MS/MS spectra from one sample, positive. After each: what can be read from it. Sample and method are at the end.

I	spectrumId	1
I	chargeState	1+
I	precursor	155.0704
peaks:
- 67.0544 (58) [C5H7+ (C3H4O3 lost)]
- 72.9372 (71)
- 81.0700 (109) [C6H9+ (C2H2O3 lost)]
- 95.0492 (67) [C6H7O+ (C2H4O2 lost)]
- 109.0649 (93) [C7H9O+ (CH2O2 lost)]
- 113.9638 (171)
- 131.9744 (77)
- 137.0236 (41)
- 137.0598 (150) [C8H9O2+ (H2O lost)]
- 155.0703 (1000) [C8H11O3+ (precursor)]
//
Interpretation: Likely formula C8H10O3 ([M+H]+, ion C8H11O3+). Estimated probability 0.76. RT = 1.9 min

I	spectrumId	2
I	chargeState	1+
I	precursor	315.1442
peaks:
- 57.0338 (31)
- 73.0285 (76) [C3H5O2+]
- 102.0915 (21)
- 123.0441 (447) [C7H7O2+]
- 123.0803 (25)
- 137.0963 (36)
- 165.0911 (194) [C10H13O2+]
- 183.1017 (1000) [C10H15O3+]
- 184.1051 (52)
- 283.1078 (85)
//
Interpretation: Ion formula probably C15H23O7+. Estimated probability 0.54. RT = 3.0 min.
Structure candidates for C15H22O7 [M+H]+, most likely first: CC(CCc1ccc(O)cc1O)OC1OCC(O)C(O)C1O: 0.11; CC1=CC(=O)OC2CC(OC3OCC(O)C(O)C3O)CCC12: 0.03; not listed: 0.86

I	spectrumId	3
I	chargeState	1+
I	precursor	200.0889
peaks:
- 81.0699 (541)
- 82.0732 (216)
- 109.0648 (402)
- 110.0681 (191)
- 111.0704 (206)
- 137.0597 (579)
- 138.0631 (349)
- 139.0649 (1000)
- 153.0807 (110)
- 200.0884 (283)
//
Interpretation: Unknown. RT = 2.7 min

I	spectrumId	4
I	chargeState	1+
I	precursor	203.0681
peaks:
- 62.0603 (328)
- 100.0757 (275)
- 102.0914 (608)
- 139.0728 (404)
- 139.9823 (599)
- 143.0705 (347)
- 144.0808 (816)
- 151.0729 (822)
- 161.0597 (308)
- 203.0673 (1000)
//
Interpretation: Low-mass fragments fit 100.0757 C5H10NO+, 62.0603 C2H8NO+. RT = 2.5 min

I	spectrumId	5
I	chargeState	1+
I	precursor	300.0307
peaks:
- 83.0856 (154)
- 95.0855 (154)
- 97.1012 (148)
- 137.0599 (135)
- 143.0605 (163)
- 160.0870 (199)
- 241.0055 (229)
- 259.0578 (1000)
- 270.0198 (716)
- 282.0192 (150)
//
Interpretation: Neutral losses: H2O to 282.0192, CH2O to 270.0198. Low-mass fragments fit 97.1012 C7H13+, 95.0855 C7H11+, 83.0856 C6H11+. RT = 2.1 min

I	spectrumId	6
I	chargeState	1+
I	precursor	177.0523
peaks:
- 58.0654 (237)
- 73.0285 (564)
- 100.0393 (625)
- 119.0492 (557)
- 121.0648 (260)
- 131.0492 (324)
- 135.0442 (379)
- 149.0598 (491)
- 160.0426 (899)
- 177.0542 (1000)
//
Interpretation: Low-mass fragments fit 121.0648 C8H9O+, 100.0393 C4H6NO2+, 73.0285 C3H5O2+, 58.0654 C3H8N+. RT = 0.9 min

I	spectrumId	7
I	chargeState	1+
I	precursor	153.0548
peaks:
- 79.0543 (83) [C6H7+ (C2H2O3 lost)]
- 81.0700 (52) [C6H9+ (C2O3 lost)]
- 93.0336 (153) [C6H5O+ (C2H4O2 lost)]
- 107.0492 (53) [C7H7O+ (CH2O2 lost)]
- 110.0601 (326)
- 111.0441 (41) [C6H7O2+ (C2H2O lost)]
- 111.0635 (41)
- 125.0598 (52) [C7H9O2+ (CO lost)]
- 135.0442 (290) [C8H7O2+ (H2O lost)]
- 153.0547 (1000) [C8H9O3+ (precursor)]
//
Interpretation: Ion formula C8H9O3+; adduct and structure open. Estimated probability 0.99. RT = 2.3 min

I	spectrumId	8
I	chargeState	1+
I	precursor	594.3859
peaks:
- 58.0654 (242) [C3H8N+]
- 114.0549 (443) [C5H8NO2+]
- 157.0971 (303) [C7H13N2O2+]
- 194.1178 (1000) [C11H16NO2+]
- 212.1279 (107) [C11H18NO3+]
- 271.1649 (101) [C13H23N2O4+]
- 439.2915 (214) [C22H39N4O5+]
- 453.3052 (486)
- 481.2997 (477)
- 594.3851 (343) [C30H52N5O7+ (precursor)]
//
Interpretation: [M+H]+ of C30H51N5O7; a weak lead is Destruxin B, CCC(C)C1N=C(O)C2CCCN2C(=O)C(CC(C)C)OC(=O)CCN=C(O)C(C)N(C)C(=O)C(C(C)C)N(C)C1=O or something close to it. Class: Peptidomimetics. Estimated probability 0.50. RT = 0.2 min.
Structure candidates for C30H51N5O7 [M+H]+, most likely first: Destruxin B, CCC(C)C1N=C(O)C2CCCN2C(=O)C(CC(C)C)OC(=O)CCN=C(O)C(C)N(C)C(=O)C(C(C)C)N(C)C1=O: 0.50; Bursaphelocide-B, CCC(C)C1N=C(O)C2CCCN2C(=O)C(C(C)CC)OC(=O)CCN=C(O)C(C)N(C)C(=O)C(C(C)C)N(C)C1=O: 0.05; CCC(C)C1OC(=O)CCNC(=O)C(C)N(C)C(=O)C(C(C)C)N(C)C(=O)C(CC(C)C)NC(=O)C2CCCN2C1=O: 0.03; not listed: 0.42

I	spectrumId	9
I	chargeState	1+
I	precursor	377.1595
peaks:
- 93.0700 (56) [C7H9+]
- 109.0649 (53) [C7H9O+]
- 121.0649 (70) [C8H9O+]
- 135.0807 (52) [C9H11O+]
- 137.0598 (131) [C8H9O2+]
- 163.0753 (76) [C10H11O2+]
- 181.0860 (1000) [C10H13O3+]
- 182.0896 (65)
- 197.0810 (694) [C10H13O4+]
- 198.0845 (40)
//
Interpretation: Likely formula C20H24O7 ([M+H]+, ion C20H25O7+). Estimated probability 0.86. RT = 2.7 min

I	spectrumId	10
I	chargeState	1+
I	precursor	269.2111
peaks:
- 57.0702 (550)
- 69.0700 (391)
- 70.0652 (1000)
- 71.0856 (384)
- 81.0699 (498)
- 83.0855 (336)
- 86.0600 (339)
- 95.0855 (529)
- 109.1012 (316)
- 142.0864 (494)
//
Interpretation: Low-mass fragments fit 109.1012 C8H13+, 95.0855 C7H11+, 83.0855 C6H11+, 81.0699 C6H9+, 71.0856 C5H11+, 69.0700 C5H9+, 57.0702 C4H9+. RT = 0.2 min

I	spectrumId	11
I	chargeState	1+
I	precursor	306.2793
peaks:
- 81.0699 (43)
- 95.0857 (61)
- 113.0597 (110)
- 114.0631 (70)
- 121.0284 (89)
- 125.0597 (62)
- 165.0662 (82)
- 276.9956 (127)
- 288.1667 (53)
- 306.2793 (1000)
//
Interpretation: Ion formula probably C20H36NO+. RT = 2.2 min

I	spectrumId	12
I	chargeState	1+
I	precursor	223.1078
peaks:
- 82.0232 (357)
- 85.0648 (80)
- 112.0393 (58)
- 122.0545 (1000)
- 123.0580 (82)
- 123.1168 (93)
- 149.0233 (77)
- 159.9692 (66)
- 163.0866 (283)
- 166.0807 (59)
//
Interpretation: Ion formula probably C11H15N2O3+. RT = 0.5 min

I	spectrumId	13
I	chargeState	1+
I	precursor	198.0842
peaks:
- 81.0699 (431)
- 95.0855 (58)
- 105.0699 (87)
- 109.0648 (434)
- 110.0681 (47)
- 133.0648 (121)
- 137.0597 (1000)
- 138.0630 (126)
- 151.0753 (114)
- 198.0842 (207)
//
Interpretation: Likely formula C10H12O4 ([M+H]+, ion C10H13O4+). The selected precursor is its M+1 isotope peak. Estimated probability 0.87. RT = 2.6 min

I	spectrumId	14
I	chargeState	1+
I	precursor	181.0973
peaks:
- 93.0699 (52) [C7H9+ (C2H4N2O2 lost)]
- 94.0652 (74) [C6H8N+ (C3H5NO2 lost)]
- 121.0649 (110) [C8H9O+ (CH4N2O lost)]
- 125.0598 (61) [C7H9O2+ (C2H4N2 lost)]
- 135.0807 (108)
- 135.0919 (205) [C8H11N2+ (CH2O2 lost)]
- 139.0754 (90) [C8H11O2+ (CH2N2 lost)]
- 163.0753 (322)
- 163.0870 (156) [C9H11N2O+ (H2O lost)]
- 181.0978 (1000) [C9H13N2O2+ (precursor)]
//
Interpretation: Ion formula C9H13N2O2+; adduct and structure open. Estimated probability 0.99. RT = 2.0 min

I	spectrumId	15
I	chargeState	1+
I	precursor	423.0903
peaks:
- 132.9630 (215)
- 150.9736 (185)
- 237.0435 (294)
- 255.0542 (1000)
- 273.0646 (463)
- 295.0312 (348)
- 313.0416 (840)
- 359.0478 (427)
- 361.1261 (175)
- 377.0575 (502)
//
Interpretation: Likely metal adduct ion. Estimated probability 0.51. RT = 2.4 min

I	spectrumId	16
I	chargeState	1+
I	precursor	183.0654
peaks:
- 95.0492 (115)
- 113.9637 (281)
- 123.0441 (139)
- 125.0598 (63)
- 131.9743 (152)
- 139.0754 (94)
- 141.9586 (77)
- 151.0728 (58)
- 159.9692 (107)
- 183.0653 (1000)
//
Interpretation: Likely formula C9H10O4 ([M+H]+, ion C9H11O4+). RT = 1.5 min

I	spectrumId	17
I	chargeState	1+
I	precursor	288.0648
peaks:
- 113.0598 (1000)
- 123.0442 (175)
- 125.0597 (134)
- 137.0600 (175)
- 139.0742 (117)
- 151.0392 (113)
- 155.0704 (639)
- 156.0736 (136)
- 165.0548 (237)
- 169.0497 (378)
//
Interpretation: Ranked ion formulas (unconfirmed): C10H14N3O5S+ (77% of fragment height). Top candidate: [M+H]+ of C10H13N3O5S. Under C10H14N3O5S+: peaks explained: 169.0497 C8H9O4+, 165.0548 C9H9O3+, 155.0704 C8H11O3+, 151.0392 C8H7O3+, 137.0600 C8H9O2+, 125.0597 C7H9O2+, 123.0442 C7H7O2+, 113.0598 C6H9O2+. RT = 0.9 min

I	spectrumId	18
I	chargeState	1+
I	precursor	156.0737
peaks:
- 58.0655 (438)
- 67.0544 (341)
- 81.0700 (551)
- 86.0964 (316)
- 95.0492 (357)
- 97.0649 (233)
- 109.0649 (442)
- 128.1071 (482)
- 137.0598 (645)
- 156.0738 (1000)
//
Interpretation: Low-mass fragments fit 81.0700 C6H9+, 58.0655 C3H8N+. RT = 2.4 min

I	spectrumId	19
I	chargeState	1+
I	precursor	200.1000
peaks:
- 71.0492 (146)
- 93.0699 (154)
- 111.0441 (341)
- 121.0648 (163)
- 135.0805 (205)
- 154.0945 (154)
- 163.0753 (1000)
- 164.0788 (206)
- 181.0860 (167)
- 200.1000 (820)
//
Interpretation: Likely formula C10H14O4 ([M+H]+, ion C10H15O4+). The selected precursor is its M+1 isotope peak. Estimated probability 0.86. RT = 0.7 min

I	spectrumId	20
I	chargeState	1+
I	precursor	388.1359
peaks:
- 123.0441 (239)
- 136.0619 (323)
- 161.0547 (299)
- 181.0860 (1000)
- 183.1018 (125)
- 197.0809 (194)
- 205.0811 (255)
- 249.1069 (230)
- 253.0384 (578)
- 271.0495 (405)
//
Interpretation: Low-mass fragments fit 136.0619 C5H6N5+, 123.0441 C7H7O2+. RT = 2.5 min

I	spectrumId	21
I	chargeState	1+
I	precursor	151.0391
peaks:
- 67.0544 (175) [C5H7+ (C3O3 lost)]
- 79.0543 (475) [C6H7+ (C2O3 lost)]
- 84.0557 (153)
- 95.0492 (502) [C6H7O+ (C2O2 lost)]
- 105.0700 (196)
- 110.0601 (1000)
- 123.0441 (999) [C7H7O2+ (CO lost)]
- 123.0804 (188)
- 133.0762 (192)
- 151.0392 (985) [C8H7O3+ (precursor)]
//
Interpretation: Ion formula C8H7O3+; adduct and structure open. Estimated probability 1.00. RT = 0.8 min

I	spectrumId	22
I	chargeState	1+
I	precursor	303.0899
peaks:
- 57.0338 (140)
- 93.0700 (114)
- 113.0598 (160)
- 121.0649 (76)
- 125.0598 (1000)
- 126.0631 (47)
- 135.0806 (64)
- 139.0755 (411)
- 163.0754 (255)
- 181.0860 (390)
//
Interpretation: Ranked ion formulas (unconfirmed): C13H19O6S+ (87% of fragment height). Top candidate: [M+H]+ of C13H18O6S. Under C13H19O6S+: fragment formulas: 181.0860 C10H13O3+, 163.0754 C10H11O2+, 139.0755 C8H11O2+, 135.0806 C9H11O+, 125.0598 C7H9O2+, 121.0649 C8H9O+, 113.0598 C6H9O2+, 93.0700 C7H9+, 57.0338 C3H5O+. RT = 2.1 min

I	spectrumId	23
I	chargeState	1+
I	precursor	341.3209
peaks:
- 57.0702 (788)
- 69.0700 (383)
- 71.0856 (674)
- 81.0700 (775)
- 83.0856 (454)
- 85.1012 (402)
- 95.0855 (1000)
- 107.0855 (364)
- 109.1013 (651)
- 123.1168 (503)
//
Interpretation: Ranked ion formulas (unconfirmed): C25H41+ (100% of fragment height). Under C25H41+: fragments: 123.1168 C9H15+, 109.1013 C8H13+, 107.0855 C8H11+, 95.0855 C7H11+, 85.1012 C6H13+, 83.0856 C6H11+, 81.0700 C6H9+, 71.0856 C5H11+, 69.0700 C5H9+, 57.0702 C4H9+. RT = 0.2 min

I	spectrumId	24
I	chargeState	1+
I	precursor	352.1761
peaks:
- 139.0730 (249)
- 140.0679 (96)
- 151.0730 (293)
- 153.0900 (86)
- 155.0704 (1000) [C8H11O3+]
- 169.0498 (125) [C8H9O4+]
- 183.0992 (131)
- 198.1127 (656) [C10H16NO3+]
- 199.0968 (570) [C10H15O4+]
- 311.0339 (97)
//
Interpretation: Ion formula probably C18H26NO6+. Estimated probability 0.76. RT = 0.8 min

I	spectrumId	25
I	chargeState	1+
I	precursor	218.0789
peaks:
- 123.0442 (222) [C7H7O2+ (C3H6NNaO lost)]
- 137.0598 (168) [C8H9O2+ (C2H4NNaO lost)]
- 151.0391 (138) [C8H7O3+ (C2H6NNa lost)]
- 169.0498 (188)
- 176.9719 (96)
- 177.0525 (1000) [C8H10NaO3+ (C2H3N lost)]
- 191.0703 (112)
- 200.0739 (130)
- 201.0550 (97)
- 218.0800 (246) [C10H13NNaO3+ (precursor)]
//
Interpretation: Likely formula C10H13NO3 ([M+Na]+, ion C10H13NNaO3+). Estimated probability 0.78. RT = 0.8 min

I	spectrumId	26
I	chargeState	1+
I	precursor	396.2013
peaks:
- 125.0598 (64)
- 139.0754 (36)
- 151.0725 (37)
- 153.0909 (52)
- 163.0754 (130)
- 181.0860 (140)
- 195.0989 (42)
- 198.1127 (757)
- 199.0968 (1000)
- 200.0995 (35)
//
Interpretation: Ranked ion formulas (unconfirmed): C20H30NO7+ (84% of fragment height). Top candidate: [M+NH4]+ of C20H26O7. Under C20H30NO7+: peaks explained: 199.0968 C10H15O4+, 198.1127 C10H16NO3+, 181.0860 C10H13O3+, 163.0754 C10H11O2+, 153.0909 C9H13O2+, 125.0598 C7H9O2+. RT = 1.3 min

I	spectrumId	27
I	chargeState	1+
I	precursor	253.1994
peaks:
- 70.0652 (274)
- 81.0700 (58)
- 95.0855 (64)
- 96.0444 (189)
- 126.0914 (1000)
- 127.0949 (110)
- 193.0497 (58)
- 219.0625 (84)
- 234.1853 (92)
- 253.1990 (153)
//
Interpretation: Ion formula C15H26NO2+; adduct and structure open. The selected precursor is its M+1 isotope peak. Estimated probability 0.98. RT = 2.2 min

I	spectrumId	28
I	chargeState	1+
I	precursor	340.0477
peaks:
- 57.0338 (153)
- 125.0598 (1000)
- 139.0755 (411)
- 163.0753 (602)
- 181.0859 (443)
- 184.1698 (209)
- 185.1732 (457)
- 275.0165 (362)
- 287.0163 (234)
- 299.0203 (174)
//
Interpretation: Low-mass fragments fit 139.0755 C8H11O2+, 125.0598 C7H9O2+, 57.0338 C3H5O+. RT = 1.3 min

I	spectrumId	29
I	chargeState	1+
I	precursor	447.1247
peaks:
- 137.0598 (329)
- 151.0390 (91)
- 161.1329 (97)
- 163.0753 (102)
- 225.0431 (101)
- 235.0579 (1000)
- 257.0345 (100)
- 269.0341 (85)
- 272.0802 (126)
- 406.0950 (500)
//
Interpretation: Low-mass fragments fit 161.1329 C12H17+, 137.0598 C8H9O2+. RT = 0.8 min

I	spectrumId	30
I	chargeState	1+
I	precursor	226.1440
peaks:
- 86.0964 (215)
- 125.0598 (420) [C7H9O2+]
- 151.0743 (278)
- 153.0546 (1000) [C8H9O3+ (C4H11N lost)]
- 165.0885 (301)
- 167.0702 (295) [C9H11O3+ (C3H9N lost)]
- 180.1019 (323) [C10H14NO2+ (C2H6O lost)]
- 183.0655 (373)
- 195.0654 (682)
- 208.0608 (375)
//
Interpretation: Ion formula probably C12H20NO3+. Estimated probability 0.83. RT = 2.5 min

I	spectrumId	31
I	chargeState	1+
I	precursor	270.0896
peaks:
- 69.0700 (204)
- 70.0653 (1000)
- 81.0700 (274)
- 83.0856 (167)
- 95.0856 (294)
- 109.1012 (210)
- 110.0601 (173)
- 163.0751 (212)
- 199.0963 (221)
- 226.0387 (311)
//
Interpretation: Low-mass fragments fit 110.0601 C6H8NO+, 109.1012 C8H13+, 95.0856 C7H11+, 83.0856 C6H11+, 81.0700 C6H9+, 70.0653 C4H8N+, 69.0700 C5H9+. Ranked ion formulas (unconfirmed): C12H17NO4P+ (96% of fragment height). RT = 1.3 min

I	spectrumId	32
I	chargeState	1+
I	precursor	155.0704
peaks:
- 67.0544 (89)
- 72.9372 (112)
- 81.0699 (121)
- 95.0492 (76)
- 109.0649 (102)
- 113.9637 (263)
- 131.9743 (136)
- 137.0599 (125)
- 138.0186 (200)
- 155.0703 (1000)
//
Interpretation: Likely formula C8H10O3 ([M+H]+, ion C8H11O3+). RT = 0.6 min

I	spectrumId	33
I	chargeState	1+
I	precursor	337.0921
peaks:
- 123.0442 (87) [C7H7O2+]
- 125.0598 (93) [C7H9O2+]
- 139.0739 (66)
- 155.0702 (68) [C8H11O3+]
- 163.0755 (70) [C10H11O2+]
- 169.0496 (1000) [C8H9O4+]
- 170.0530 (59)
- 199.0965 (94)
- 273.0210 (143)
- 285.0194 (101)
//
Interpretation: Ion formula probably C16H17O8+. Estimated probability 0.59. RT = 0.8 min

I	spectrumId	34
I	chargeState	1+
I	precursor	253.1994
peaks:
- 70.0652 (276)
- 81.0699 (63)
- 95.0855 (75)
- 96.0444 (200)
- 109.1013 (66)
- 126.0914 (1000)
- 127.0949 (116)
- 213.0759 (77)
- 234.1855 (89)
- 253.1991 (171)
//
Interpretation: Ion formula C15H26NO2+; adduct and structure open. The selected precursor is its M+1 isotope peak. Estimated probability 0.90. RT = 1.1 min

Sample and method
Source: Alternaria
MS platform: Q Exactive
Preparation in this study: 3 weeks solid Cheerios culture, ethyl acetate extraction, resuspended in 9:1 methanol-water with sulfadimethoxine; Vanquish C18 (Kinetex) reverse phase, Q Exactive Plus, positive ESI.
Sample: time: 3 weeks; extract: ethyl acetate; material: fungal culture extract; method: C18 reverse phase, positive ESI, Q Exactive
Dataset: Chemical and Genetic Fungal Diversity
